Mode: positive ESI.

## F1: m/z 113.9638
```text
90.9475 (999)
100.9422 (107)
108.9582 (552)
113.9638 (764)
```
Probably not a sample metabolite as such: iron adduct ion, FeC2H4NO+. RT 661 s.

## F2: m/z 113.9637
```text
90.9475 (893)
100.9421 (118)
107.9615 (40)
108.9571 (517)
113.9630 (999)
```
Probably not a sample metabolite as such: iron adduct ion, FeC2H4NO+. RT 659 s.

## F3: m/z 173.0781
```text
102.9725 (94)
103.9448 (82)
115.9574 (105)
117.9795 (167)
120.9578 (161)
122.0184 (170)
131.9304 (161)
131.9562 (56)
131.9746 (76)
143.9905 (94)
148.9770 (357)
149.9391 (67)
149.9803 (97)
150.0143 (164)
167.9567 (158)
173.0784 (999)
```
Ion formula probably C6H14NaO4+. Another ion of the same compound would help confirm this. Some main peaks are unassigned, so the spectrum may be mixed. RT 659 s.

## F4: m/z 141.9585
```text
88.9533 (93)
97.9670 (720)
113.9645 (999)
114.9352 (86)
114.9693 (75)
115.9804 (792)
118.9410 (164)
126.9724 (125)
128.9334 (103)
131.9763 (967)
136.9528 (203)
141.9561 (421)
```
Likely inorganic or metal-containing ion. RT 669 s.

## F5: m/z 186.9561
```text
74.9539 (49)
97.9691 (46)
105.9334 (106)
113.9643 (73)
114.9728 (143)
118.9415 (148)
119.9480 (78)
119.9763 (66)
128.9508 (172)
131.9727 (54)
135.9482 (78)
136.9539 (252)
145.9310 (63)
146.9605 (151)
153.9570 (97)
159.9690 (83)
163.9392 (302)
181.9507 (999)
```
Likely inorganic or metal-containing ion. RT 664 s.

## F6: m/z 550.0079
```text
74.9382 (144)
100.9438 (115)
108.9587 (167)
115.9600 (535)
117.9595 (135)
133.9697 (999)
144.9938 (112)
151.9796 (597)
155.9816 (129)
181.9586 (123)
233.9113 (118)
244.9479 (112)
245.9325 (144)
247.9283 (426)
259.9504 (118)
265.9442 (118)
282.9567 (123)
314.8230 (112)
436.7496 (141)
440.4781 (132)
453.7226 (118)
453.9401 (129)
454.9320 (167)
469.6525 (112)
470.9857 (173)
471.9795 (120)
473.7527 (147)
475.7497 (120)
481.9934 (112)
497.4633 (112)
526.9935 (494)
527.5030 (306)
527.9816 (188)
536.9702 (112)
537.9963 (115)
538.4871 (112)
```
Likely inorganic or metal-containing ion. This scan alone may not settle the call. RT 667 s.

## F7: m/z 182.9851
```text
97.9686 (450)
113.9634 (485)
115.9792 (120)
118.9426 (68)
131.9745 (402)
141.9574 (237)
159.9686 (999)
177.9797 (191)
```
Likely inorganic or metal-containing ion. RT 656 s.

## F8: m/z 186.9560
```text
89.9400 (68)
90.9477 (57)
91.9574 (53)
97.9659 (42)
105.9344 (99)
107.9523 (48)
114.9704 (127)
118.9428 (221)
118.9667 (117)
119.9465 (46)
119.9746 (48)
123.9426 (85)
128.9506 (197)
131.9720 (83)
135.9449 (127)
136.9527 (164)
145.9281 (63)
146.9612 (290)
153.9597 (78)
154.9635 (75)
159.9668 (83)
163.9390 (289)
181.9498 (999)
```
Likely inorganic or metal-containing ion. RT 665 s.

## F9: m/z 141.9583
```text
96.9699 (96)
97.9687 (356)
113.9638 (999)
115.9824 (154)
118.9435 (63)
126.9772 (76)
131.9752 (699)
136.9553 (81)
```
Likely inorganic or metal-containing ion. RT 670 s.

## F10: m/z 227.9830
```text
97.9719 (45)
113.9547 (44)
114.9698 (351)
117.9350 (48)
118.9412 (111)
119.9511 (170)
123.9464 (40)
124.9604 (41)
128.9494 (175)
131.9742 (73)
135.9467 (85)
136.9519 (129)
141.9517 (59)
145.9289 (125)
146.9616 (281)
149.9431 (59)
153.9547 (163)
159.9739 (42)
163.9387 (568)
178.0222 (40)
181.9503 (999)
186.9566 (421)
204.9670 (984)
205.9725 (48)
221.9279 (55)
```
Likely inorganic or metal-containing ion. RT 656 s.

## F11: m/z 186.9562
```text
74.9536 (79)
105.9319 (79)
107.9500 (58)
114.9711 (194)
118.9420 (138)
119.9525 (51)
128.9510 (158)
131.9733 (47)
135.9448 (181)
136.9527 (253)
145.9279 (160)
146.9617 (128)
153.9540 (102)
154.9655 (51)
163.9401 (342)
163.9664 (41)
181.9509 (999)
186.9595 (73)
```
Likely inorganic or metal-containing ion. RT 666 s.

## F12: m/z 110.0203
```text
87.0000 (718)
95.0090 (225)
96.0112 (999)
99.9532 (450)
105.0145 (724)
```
Probably not a sample metabolite as such: magnesium adduct ion, MgC2H4N3O+. This scan alone may not settle the call. RT 665 s.

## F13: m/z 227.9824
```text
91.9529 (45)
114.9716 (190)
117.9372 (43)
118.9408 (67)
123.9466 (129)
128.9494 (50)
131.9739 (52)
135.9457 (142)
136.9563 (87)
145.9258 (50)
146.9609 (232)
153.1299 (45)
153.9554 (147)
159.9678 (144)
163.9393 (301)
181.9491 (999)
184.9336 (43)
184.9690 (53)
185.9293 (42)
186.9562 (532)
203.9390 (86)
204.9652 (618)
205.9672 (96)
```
Likely inorganic or metal-containing ion. RT 657 s.

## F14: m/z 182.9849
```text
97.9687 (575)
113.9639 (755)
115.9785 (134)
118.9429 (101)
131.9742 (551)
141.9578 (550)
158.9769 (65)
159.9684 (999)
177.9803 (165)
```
Likely inorganic or metal-containing ion. RT 658 s.

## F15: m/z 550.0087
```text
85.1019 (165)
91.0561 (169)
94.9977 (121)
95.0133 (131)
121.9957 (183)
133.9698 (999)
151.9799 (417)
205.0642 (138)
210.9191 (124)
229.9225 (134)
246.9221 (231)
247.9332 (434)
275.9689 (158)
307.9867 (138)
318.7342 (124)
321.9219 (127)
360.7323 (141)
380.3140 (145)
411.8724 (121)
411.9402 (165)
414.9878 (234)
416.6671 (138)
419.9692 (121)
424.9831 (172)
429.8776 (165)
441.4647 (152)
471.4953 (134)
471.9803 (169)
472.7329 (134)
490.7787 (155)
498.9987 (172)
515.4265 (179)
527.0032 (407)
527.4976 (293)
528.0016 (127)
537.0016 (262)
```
Likely inorganic or metal-containing ion. This scan alone may not settle the call. RT 661 s.

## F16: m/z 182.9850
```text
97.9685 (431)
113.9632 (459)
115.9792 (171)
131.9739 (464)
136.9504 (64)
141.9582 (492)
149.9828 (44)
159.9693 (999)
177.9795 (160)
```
Likely inorganic or metal-containing ion. RT 657 s.

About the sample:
Mass spectrometer: maXis
Run details: run type: blank
Project: AMG 500 09202016
